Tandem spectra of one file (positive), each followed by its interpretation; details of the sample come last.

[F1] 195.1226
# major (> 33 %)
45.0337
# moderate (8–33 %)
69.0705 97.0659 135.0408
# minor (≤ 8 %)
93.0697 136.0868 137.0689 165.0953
Fragments with one fitting formula: 69.0705 C5H9+, 45.0337 C2H5O+. Candidate ion formulas, none certain: C8H19O5+ (score 0.48, explains 53%); C9H15N4O+ (score 0.15, explains 61%). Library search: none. Observed at 7931 s.

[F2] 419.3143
# major (> 33 %)
57.0706 [C4H9+] 71.0858 [C5H11+] 85.1012 [C6H13+] 149.0245
# moderate (8–33 %)
43.0545 [C3H7+] 45.0443 123.0407 191.1022
# minor (≤ 8 %)
59.0590 63.0638 85.0762 100.1107 125.0227 [C6H5O3+] 125.0949 [C8H13O+] 150.0266 264.0749 288.2676 419.3181 [precursor]
Ion formula probably C26H43O4+. The call may need more than this one scan. (p = 0.75). Observed at 7935 s.

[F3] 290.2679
# major (> 33 %)
242.2469 [C15H32NO+ (CH4O2 lost)] 290.2668 [precursor]
# moderate (8–33 %)
56.0491 [C3H6N+] 58.0729 74.0607 [C3H8NO+] 88.0753 [C4H10NO+] 96.0805 [C6H10N+] 118.0854 [C5H12NO2+] 122.0793 159.1130 219.1749 228.1655 244.0204
# minor (≤ 8 %)
43.0542 [C3H7+] 86.0590 [C4H8NO+] 105.0697 [C8H9+] 216.9793 243.2507
Ion formula probably C16H36NO3+. (p = 0.86). Observed at 7939 s.
Structure candidates, most likely first: 16-hydroxypalmitic acid, O=C(O)CCCCCCCCCCCCCCCO as [M+NH4]+ (7%); dodecyl-hydroxy-bis(2-hydroxyethyl)azanium, CCCCCCCCCCCC[N+](O)(CCO)CCO as [M]+ (4%); N,N-bis(2-hydroxyethyl)dodecan-1-amine oxide, CCCCCCCCCCCC[N+]([O-])(CCO)CCO as [M+H]+ (4%); something else (85%)

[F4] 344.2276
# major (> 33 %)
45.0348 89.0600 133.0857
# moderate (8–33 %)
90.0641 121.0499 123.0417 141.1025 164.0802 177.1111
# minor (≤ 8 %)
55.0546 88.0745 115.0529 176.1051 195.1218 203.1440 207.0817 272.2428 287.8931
Fragments with one fitting formula: 141.1025 C7H13N2O+, 89.0600 C4H9O2+, 55.0546 C4H7+. Often a marker: 89.0600 (polyethylene glycol unit); isomers are possible. No formula scored well. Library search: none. Observed at 7945 s.

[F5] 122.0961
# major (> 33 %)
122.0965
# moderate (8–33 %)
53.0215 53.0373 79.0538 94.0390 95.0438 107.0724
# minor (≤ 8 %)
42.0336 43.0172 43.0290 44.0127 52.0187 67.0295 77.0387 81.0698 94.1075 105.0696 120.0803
Ion C8H12N+, likely [M+H]+ of C8H11N; structure open. Observed at 7946 s.

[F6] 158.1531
# major (> 33 %)
45.0462 46.0292 [CH4NO+] 57.0706 [C4H9+] 102.0935 158.1551 [precursor]
# moderate (8–33 %)
41.0384 [C3H5+] 59.0588 70.0335 129.0711
# minor (≤ 8 %)
102.1202 115.0519
Ion formula probably C9H20NO+. The call may need more than this one scan. (p = 0.83). Observed at 7948 s.

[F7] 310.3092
# major (> 33 %)
55.0541 [C4H7+] 57.0694 [C4H9+] 67.0543 [C5H7+] 69.0704 [C5H9+] 83.0854 [C6H11+] 86.0603 [C4H8NO+] 109.1013 [C8H13+] 111.0804 [C7H11O+] 135.1162 [C10H15+]
# moderate (8–33 %)
71.0842 85.1010 [C6H13+] 95.0847 [C7H11+] 97.1009 [C7H13+] 149.1311 170.1069 181.0859 252.0713 293.2785
A weak lead: FA 20:1 amide, C20H39NO, [M+H]+. (p = 0.58). Observed at 7950 s.

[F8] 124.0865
# major (> 33 %)
42.0342 [C2H4N+ (C4H6N2 lost)] 83.0604 [C4H7N2+ (C2H3N lost)] 124.0873 [precursor]
# moderate (8–33 %)
66.0341 [C4H4N+ (C2H6N2 lost)] 107.0586 107.0702
# minor (≤ 8 %)
43.0174 55.0373 55.0530 67.0536 [C5H7+ (CH3N3 lost)] 69.0533 77.0361 79.0540 83.0930 96.0450 96.0782 106.0652
Ion formula probably C6H10N3+. The call may need more than this one scan. (p = 0.83). Observed at 7965 s.

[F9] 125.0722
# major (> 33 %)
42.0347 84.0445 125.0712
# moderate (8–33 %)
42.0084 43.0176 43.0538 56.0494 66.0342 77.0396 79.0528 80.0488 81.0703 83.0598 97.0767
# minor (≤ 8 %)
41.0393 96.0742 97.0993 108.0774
Mass differences fit CO to 97.0767. Fragments with one fitting formula: 97.0767 C5H9N2+, 84.0445 C4H6NO+, 83.0598 C4H7N2+, 81.0703 C6H9+, 66.0342 C4H4N+, 56.0494 C3H6N+, 43.0538 C3H7+, 43.0176 C2H3O+, 42.0347 C2H4N+. Often a marker: 84.0445 (glutamate or glutamine fragment); isomers are possible. No formula scored well. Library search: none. Observed at 7975 s.

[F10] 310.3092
# major (> 33 %)
43.0177 [C2H3O+] 43.0547 [C3H7+] 57.0334 [C3H5O+] 57.0698 [C4H9+] 69.0694 [C5H9+] 83.0866 93.0687 [C7H9+] 95.0866 100.0742 111.0809 [C7H11O+] 137.1326 [C10H17+] 293.2851 [C20H37O+ (NH3 lost)]
# moderate (8–33 %)
69.0316 97.1018 [C7H13+] 111.1157 [C8H15+] 114.0920 [C6H12NO+] 121.1008 [C9H13+] 193.1941 [C14H25+]
Ion formula C20H40NO+; adduct and structure open. (p = 0.92). Observed at 7983 s.

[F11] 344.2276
# major (> 33 %)
45.0342 [C2H5O+] 89.0600 [C4H9O2+] 133.0848 [C6H13O3+]
# moderate (8–33 %)
46.0378 77.0371 85.1026 88.0742 90.0633 125.0954 [C8H13O+] 218.8949 327.1991 [C14H31O8+ (NH3 lost)]
# minor (≤ 8 %)
101.0591 106.0880 108.0873 115.0524 139.0725 177.1062 210.1832
Ion formula probably C14H34NO8+. The call may need more than this one scan. (p = 0.57). Observed at 7991 s.
Structure candidates for C14H30O8 [M+NH4]+, most likely first: heptaethylene glycol, OCCOCCOCCOCCOCCOCCOCCO (51%); something else (49%)

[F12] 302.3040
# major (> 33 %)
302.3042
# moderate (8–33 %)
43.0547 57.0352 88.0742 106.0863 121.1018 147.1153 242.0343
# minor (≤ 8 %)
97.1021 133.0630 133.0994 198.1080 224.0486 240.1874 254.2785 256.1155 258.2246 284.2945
Ion formula C18H40NO2+; adduct and structure open. Observed at 7993 s.

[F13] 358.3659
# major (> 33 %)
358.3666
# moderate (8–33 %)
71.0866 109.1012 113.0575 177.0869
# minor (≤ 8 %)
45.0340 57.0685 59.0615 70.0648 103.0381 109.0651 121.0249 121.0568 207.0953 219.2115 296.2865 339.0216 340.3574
Fragments with one fitting formula: 109.1012 C8H13+, 109.0651 C7H9O+, 103.0381 C4H7O3+, 70.0648 C4H8N+, 45.0340 C2H5O+. No formula scored well. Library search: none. Observed at 7995 s.

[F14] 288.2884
# major (> 33 %)
288.2893 [precursor]
# moderate (8–33 %)
73.0292 [C3H5O2+] 88.0754 [C4H10NO+] 106.0850 270.2772 [C17H36NO+ (H2O lost)]
# minor (≤ 8 %)
60.0439 [C2H6NO+] 70.0646 [C4H8N+] 85.0621 97.0979 99.0405 102.0910 [C5H12NO+] 187.1035 193.0742 213.0551 230.1654 246.1304 248.1209 268.0957
Ion C17H38NO2+, likely [M+H]+ of C17H37NO2; structure open. (p = 0.78). Observed at 8006 s.

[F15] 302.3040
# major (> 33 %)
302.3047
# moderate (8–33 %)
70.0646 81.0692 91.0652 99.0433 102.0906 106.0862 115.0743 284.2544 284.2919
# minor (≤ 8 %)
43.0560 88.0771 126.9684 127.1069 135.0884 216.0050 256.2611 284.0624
Ion C18H40NO2+, likely [M+H]+ of C18H39NO2; structure open. Observed at 8039 s.

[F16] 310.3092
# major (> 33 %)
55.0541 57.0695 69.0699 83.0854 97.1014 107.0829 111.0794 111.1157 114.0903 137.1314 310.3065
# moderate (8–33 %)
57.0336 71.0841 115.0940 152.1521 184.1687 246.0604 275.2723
Mass differences fit H2O + NH3 to 275.2723. Candidate ion formulas, none certain: C20H40NO+ (score 0.77, explains 66%). The first would be C20H39NO as [M+H]+. Assuming C20H40NO+: fragment formulas: 275.2723 C20H35+, 184.1687 C11H22NO+, 137.1314 C10H17+, 114.0903 C6H12NO+, 111.1157 C8H15+, 111.0794 C7H11O+, 97.1014 C7H13+, 83.0854 C6H11+, 69.0699 C5H9+, 57.0695 C4H9+, 57.0336 C3H5O+, 55.0541 C4H7+. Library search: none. Observed at 8051 s.

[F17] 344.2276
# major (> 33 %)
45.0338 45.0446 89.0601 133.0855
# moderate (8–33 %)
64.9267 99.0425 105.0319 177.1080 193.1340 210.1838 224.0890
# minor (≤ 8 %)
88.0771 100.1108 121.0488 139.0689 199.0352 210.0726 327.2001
Fragments with one fitting formula: 89.0601 C4H9O2+, 45.0338 C2H5O+. Often a marker: 89.0601 (polyethylene glycol unit); isomers are possible. No formula scored well. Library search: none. Observed at 8068 s.

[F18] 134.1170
# major (> 33 %)
86.0963 [C5H12N+ (CH4O2 lost)]
# moderate (8–33 %)
42.0340 [C2H4N+ (C4H12O2 lost)] 45.0341 [C2H5O+ (C4H11NO lost)] 64.9278
# minor (≤ 8 %)
77.0372 79.0527 89.9827 92.0570 106.0653 116.1044 134.1158 [precursor]
Ion formula probably C6H16NO2+. The call may need more than this one scan. (p = 0.84). Observed at 8078 s.

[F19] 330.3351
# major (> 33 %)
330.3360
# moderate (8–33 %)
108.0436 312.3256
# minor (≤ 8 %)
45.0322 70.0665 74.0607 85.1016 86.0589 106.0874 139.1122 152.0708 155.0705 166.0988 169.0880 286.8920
Ion formula probably C20H44NO2+. Observed at 8098 s.

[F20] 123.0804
# major (> 33 %)
55.0547 [C4H7+ (C4H4O lost)] 81.0693 [C6H9+ (C2H2O lost)] 123.0794 [precursor]
# moderate (8–33 %)
41.0388 [C3H5+ (C5H6O lost)] 43.0178 [C2H3O+ (C6H8 lost)] 45.0341 [C2H5O+ (C6H6 lost)] 53.0381 [C4H5+ (C4H6O lost)] 67.0548 [C5H7+ (C3H4O lost)] 68.0323 82.0530 93.0555 94.0804 96.0426 96.0670
# minor (≤ 8 %)
68.0504 79.0527 81.0440 106.0631
Ion formula probably C8H11O+. (p = 0.89). Observed at 8099 s.

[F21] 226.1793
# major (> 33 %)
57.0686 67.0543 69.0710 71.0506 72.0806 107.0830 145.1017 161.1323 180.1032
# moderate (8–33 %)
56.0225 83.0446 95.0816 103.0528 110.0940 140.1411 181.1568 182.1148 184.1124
Ion formula C13H24NO2+; adduct and structure open. Observed at 8109 s.

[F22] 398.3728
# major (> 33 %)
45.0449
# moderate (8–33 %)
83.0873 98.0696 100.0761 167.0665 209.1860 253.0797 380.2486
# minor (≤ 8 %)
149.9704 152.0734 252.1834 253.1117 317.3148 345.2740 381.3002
Fragments with one fitting formula: 100.0761 C5H10NO+. Candidate ion formulas, none certain: C23H48N3O2+ (score 0.08, explains 27%). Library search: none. Observed at 8123 s.

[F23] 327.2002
# major (> 33 %)
45.0343 [C2H5O+] 89.0596 [C4H9O2+]
# moderate (8–33 %)
87.0399 98.9835 100.1109 133.0871 197.1093
# minor (≤ 8 %)
41.0377 [C3H5+] 43.0175 55.0546 [C4H7+] 61.0409 83.0854 [C6H11+] 85.0986 98.1030 137.1310 243.1378 291.1720
Ion formula probably C14H31O8+. The call may need more than this one scan. (p = 0.61). Observed at 8134 s.
Structure candidates for C14H30O8 [M+H]+, most likely first: heptaethylene glycol, OCCOCCOCCOCCOCCOCCOCCO (51%); something else (49%)

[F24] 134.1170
# major (> 33 %)
86.0968 [C5H12N+ (CH4O2 lost)]
# moderate (8–33 %)
58.0643 [C3H8N+ (C3H8O2 lost)] 64.9273 72.0813 [C4H10N+ (C2H6O2 lost)] 79.0532 106.0647
# minor (≤ 8 %)
65.0674 70.0648 [C4H8N+ (C2H8O2 lost)] 74.0601 107.0622 117.0417 134.1145
Ion C6H16NO2+, likely [M+H]+ of C6H15NO2; structure open. (p = 0.89). Observed at 8161 s.

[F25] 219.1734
# major (> 33 %)
41.0389 [C3H5+] 57.0699 [C4H9+] 219.1739 [precursor]
# moderate (8–33 %)
83.0860 [C6H11+] 107.0871 134.1098 135.0812 163.1101 174.0614 175.1888 177.1225 178.1205 203.1410
# minor (≤ 8 %)
91.0523 101.0600 148.1214 159.1111 186.1418
Ion formula probably C15H23O+. (p = 0.88). Observed at 8177 s.

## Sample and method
Species: Homo sapiens
Mass spectrometer: 6545 Q-TOF LC/MS
Study design: The study tests how chromatographic conditions affect compound identification in untargeted metabolomics of human samples. HILIC and reversed-phase LC were compared while varying injection volume, sample dilution, gradient length and iterative acquisition.
Dataset: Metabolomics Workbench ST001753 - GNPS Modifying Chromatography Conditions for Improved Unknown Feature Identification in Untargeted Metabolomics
Tags: GNPS
Repository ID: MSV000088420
